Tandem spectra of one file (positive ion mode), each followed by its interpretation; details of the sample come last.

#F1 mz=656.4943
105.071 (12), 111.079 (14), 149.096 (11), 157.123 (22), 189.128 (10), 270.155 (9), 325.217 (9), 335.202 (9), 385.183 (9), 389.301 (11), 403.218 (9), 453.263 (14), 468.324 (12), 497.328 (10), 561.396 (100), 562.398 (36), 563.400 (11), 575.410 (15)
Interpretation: Tentative composition C33H70NO11+. This ion alone may not settle the call. tR 370 s.

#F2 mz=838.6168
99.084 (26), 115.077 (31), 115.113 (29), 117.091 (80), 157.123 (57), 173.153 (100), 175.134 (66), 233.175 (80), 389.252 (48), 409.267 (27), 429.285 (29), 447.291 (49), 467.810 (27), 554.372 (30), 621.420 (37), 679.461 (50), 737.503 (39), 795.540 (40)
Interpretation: Low-mass fragments fit 157.123 C9H17O2+, 117.091 C6H13O2+, 115.113 C7H15O+. tR 585 s.

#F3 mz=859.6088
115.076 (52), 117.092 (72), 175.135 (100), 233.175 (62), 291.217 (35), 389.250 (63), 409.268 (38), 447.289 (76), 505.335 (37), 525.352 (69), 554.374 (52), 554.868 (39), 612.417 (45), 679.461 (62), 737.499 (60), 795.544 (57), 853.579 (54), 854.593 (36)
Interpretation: Low-mass fragments fit 115.076 C6H11O2+. tR 551 s.

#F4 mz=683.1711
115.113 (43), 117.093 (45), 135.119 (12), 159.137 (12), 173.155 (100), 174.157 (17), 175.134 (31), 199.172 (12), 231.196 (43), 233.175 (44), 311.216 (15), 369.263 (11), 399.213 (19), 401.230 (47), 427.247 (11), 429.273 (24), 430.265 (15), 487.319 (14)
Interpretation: Low-mass fragments fit 173.155 C10H21O2+. tR 543 s.

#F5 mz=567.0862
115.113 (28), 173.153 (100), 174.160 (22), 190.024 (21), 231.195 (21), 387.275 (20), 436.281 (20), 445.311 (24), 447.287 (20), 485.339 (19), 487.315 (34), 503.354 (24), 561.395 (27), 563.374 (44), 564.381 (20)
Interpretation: Low-mass fragments fit 174.160 C8H20N3O+, 115.113 C7H15O+. tR 594 s.

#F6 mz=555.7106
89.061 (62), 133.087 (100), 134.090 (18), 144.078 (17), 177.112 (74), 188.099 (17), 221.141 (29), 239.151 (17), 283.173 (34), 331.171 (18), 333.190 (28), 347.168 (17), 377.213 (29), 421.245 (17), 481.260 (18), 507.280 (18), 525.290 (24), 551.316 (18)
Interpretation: Low-mass fragments fit 133.087 C6H13O3+, 89.061 C4H9O2+. Often a marker: 133.087 (polyethylene glycol unit), 89.061 (polyethylene glycol unit); isomers are possible. tR 444 s.

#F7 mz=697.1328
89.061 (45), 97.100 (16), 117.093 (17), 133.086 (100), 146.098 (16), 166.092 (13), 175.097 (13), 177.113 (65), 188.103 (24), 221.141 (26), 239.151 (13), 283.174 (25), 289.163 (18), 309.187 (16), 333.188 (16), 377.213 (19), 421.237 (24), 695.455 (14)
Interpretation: Low-mass fragments fit 146.098 C10H12N+, 133.086 C6H13O3+, 97.100 C7H13+. Often a marker: 133.086 (polyethylene glycol unit); isomers are possible. tR 468 s.

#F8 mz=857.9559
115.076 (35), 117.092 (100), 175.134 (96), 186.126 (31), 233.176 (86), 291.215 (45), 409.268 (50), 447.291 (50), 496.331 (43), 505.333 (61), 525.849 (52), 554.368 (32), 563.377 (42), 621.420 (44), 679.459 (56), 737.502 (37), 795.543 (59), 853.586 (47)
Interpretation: Low-mass fragments fit 117.092 C6H13O2+, 115.076 C6H11O2+. tR 552 s.

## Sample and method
Sample origin: Homo sapiens
MS platform: maXis
Study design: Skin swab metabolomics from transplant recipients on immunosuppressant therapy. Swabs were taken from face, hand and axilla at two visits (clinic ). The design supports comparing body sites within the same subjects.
Extract: methanol 100%
Treatment: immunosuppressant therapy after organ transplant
Clinical group: transplant recipients, chronic illness
Side: Right
Time: lab visit
Material: hand skin swab
Method: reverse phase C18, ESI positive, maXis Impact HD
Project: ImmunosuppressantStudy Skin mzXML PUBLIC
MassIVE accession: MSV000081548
